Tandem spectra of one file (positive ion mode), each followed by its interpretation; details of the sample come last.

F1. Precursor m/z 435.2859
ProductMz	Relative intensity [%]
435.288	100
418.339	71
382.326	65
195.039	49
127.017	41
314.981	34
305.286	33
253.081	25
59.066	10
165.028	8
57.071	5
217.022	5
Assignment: Tentative composition C22H44O6P+. Another ion of the same compound would help confirm this. Eluted at 198 s.

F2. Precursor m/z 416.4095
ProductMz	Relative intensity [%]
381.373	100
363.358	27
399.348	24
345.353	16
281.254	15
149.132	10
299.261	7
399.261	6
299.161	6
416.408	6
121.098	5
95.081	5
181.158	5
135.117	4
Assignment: Precursor loses H2O + NH3 to 381.373. Tentative formulas, best first: C25H54NO3+ 0.26. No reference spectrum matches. Eluted at 201 s.

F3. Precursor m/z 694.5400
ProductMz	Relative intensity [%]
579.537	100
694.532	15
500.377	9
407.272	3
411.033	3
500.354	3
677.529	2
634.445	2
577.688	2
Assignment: Tentative formulas, best first: C44H72NO5+ 0.20. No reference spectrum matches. Eluted at 203 s.

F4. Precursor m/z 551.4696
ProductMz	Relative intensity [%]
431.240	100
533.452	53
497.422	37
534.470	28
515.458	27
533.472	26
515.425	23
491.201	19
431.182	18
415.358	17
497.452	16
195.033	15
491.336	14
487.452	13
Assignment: Formula: undetermined. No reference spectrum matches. Eluted at 208 s.

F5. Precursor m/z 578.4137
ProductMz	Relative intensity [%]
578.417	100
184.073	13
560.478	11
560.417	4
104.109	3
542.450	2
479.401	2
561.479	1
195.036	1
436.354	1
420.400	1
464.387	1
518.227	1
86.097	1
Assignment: C30H61NO7P+; most likely C30H60NO7P as [M+H]+. No structure assigned. Eluted at 209 s.

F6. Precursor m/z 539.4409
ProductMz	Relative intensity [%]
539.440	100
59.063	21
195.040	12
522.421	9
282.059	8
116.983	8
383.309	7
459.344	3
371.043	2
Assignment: Ion formula C31H59N2O5+; adduct and structure open. Another ion of the same compound would help confirm this. Eluted at 210 s.

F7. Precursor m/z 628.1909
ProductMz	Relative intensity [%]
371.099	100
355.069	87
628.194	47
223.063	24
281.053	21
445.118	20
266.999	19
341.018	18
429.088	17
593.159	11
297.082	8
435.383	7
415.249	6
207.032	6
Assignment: Precursor loses H2O + NH3 to 593.159. Formula: undetermined. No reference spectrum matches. Eluted at 215 s.

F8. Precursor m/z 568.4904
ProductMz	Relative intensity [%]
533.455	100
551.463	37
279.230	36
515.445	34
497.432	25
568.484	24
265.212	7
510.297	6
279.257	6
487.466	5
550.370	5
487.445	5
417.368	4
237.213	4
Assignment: Precursor loses H2O + NH3 to 533.455. Tentative formulas, best first: C32H67NNaO5+ 0.11. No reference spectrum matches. Eluted at 218 s.

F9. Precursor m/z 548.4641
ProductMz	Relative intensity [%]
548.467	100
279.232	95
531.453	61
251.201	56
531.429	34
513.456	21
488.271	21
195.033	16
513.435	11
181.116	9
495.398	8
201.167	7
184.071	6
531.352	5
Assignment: Tentative composition C34H62NO4+. A better scan would help confirm this. Eluted at 222 s.
Annotated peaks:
  548.467 C34H62NO4+ (precursor)
  513.456 C34H59NO2+•
  513.435 C34H57O3+ (loss of H2O + NH3)
  279.232 C18H31O2+
  251.201 C16H27O2+

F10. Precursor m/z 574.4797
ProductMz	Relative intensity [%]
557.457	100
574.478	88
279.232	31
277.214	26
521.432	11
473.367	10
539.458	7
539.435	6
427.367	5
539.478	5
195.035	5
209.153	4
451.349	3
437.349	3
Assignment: Precursor loses NH3 to 557.457. Tentative formulas, best first: C34H65NNaO4+ 0.09. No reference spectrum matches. Eluted at 223 s.

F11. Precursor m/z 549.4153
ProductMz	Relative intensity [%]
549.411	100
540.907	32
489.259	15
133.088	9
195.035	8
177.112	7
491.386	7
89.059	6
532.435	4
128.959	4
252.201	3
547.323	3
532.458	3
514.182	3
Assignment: Fragments with one fitting formula: 89.059 C4H9O2+. Formula: undetermined. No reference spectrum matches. Eluted at 226 s.

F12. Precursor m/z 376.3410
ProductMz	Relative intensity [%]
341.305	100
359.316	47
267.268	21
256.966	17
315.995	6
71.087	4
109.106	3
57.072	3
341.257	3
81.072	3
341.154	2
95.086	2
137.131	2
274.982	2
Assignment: C21H46NO4+; most likely C21H42O4 as [M+NH4]+. No structure assigned. Likely class: Glycerolipids. Eluted at 228 s.
Annotated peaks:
  359.316 C21H43O4+ (loss of NH3)
  341.305 C21H41O3+ (loss of H2O + NH3)
  267.268 C18H35O+

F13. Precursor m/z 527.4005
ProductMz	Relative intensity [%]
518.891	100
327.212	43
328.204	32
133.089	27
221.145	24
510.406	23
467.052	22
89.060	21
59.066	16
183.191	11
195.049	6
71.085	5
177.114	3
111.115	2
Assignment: Fragments with one fitting formula: 89.060 C4H9O2+, 71.085 C5H11+. Formula: undetermined. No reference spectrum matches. Eluted at 229 s.

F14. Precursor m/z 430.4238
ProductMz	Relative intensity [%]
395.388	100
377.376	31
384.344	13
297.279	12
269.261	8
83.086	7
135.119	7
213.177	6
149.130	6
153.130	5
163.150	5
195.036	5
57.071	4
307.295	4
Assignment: Precursor loses H2O + NH3 to 395.388. Fragments with one fitting formula: 83.086 C6H11+. Formula: undetermined. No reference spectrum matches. Eluted at 230 s.

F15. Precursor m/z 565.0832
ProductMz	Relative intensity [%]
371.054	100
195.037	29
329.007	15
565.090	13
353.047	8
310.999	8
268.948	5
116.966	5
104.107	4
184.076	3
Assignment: Tentative formulas, best first: C16H27N2O16P2+ 0.22. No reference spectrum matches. Eluted at 230 s.

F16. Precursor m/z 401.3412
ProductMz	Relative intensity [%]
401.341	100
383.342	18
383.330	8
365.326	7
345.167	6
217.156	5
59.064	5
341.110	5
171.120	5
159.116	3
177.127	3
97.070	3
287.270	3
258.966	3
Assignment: Ion formula C27H45O2+; adduct and structure open. Eluted at 232 s.

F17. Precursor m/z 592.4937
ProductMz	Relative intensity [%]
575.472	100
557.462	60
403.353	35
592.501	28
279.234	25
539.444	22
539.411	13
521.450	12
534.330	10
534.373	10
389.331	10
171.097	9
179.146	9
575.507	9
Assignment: Tentative composition C36H66NO5+. Eluted at 235 s.
Annotated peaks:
  592.501 C36H66NO5+ (precursor)
  575.472 C36H63O5+ (loss of NH3)
  539.444 C36H59O3+ (loss of 2 H2O + NH3)
  279.234 C18H31O2+

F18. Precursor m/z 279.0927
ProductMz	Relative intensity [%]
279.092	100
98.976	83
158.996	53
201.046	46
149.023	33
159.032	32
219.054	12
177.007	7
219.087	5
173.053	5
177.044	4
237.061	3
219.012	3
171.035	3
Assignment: Ion formula C18H16OP+; adduct and structure open. Much of the strong signal is not assigned to this ion. Eluted at 243 s.

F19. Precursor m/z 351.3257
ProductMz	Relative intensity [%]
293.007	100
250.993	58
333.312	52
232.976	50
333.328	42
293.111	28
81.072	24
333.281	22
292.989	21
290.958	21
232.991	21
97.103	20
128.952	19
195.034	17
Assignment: Formula: undetermined. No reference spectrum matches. Eluted at 246 s.

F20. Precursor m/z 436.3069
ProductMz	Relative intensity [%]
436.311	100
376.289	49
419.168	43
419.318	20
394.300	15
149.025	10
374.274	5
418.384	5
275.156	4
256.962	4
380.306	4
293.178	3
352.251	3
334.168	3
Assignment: Precursor loses C2H2O to 394.300, C2H4O2 to 376.289. Formula: undetermined. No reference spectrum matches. Eluted at 279 s.

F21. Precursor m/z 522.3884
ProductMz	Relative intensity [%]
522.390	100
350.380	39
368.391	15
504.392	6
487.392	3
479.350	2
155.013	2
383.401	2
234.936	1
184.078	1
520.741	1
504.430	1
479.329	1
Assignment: Tentative formulas, best first: C29H52N3O5+ 0.10. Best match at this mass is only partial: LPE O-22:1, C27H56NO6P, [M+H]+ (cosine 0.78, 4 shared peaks). Eluted at 289 s.

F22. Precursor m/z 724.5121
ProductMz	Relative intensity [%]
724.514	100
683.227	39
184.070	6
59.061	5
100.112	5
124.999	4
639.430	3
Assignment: Fragments with one fitting formula: 100.112 C6H14N+, 59.061 C2H7N2+. Formula: undetermined. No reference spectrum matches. Eluted at 306 s.

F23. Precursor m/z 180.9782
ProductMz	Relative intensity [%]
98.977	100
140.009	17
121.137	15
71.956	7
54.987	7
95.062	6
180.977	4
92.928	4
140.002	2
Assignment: Reads as inorganic or metal-containing ion. Eluted at 306 s.

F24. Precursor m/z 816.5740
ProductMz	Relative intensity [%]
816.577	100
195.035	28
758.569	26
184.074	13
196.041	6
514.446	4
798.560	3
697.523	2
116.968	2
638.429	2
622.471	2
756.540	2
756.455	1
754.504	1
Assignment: Tentative composition C44H83NO10P+. Likely class: Glycerophospholipids. Eluted at 311 s.
Annotated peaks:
  816.577 C44H83NO10P+ (precursor)
  758.569 C42H81NO8P+ (loss of C2H2O2)
  754.504 C41H73NO9P+ (loss of C3H10O)
  622.471 C36H64NO7+
  514.446 C30H60NO5+
  184.074 C5H15NO4P+

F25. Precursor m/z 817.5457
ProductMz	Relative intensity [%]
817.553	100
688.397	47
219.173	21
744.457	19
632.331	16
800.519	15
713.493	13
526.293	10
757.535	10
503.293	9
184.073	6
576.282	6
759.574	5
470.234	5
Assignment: Precursor loses NH3 to 800.519. Formula: undetermined. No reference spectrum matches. Eluted at 311 s.

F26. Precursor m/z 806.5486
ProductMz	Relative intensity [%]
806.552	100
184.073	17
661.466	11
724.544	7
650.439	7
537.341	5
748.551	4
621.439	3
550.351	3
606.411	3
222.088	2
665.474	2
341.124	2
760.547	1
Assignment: Tentative composition C42H81NO11P+. Eluted at 319 s.
Annotated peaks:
  806.552 C42H81NO11P+ (precursor)
  760.547 C41H79NO9P+ (loss of CH2O2)
  748.551 C40H79NO9P+ (loss of C2H2O2)
  665.474 C35H70O9P+
  650.439 C33H65NO9P+
  606.411 C31H61NO8P+
  550.351 C27H53NO8P+
  341.124 C16H21O8+
  222.088 C12H14O4+•
  184.073 C5H15NO4P+

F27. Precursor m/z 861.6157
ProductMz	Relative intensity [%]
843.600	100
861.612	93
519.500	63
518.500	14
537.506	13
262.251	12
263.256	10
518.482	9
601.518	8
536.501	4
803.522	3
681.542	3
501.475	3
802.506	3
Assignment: Tentative composition C46H86NO13+. The selected precursor is its M+1 isotope peak. Eluted at 323 s.

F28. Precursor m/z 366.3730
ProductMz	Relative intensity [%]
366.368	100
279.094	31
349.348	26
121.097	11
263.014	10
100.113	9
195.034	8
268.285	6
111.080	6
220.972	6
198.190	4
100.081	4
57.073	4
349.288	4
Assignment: Precursor loses NH3 to 349.348. Fragments with one fitting formula: 121.097 C4H13N2O2+, 100.113 C6H14N+. Formula: undetermined. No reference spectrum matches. Eluted at 332 s.

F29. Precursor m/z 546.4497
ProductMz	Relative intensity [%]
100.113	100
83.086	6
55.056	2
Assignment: Tentative formulas, best first: C34H60NO4+ 0.51. Assuming C34H60NO4+: fragments: 100.113 C6H14N+, 83.086 C6H11+. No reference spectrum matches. Eluted at 336 s.

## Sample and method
Organism or sample type: Homo sapiens
Study design: Plasma from patients with treatment-resistant depression undergoing electroconvulsive therapy was profiled by untargeted LC-MS. Samples were taken before the first ECT treatment and about 3 weeks later, before the tenth treatment, to look for biomarkers of treatment response.
Sample metadata: method: QTOF positive mode; time: baseline before first ECT; clinical group: treatment-resistant depression; material: blood plasma; treatment: electroconvulsive therapy
Project: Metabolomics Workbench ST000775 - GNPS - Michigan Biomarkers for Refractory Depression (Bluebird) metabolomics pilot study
Tags: Metabolomics Workbench, ST000775, MS analysis
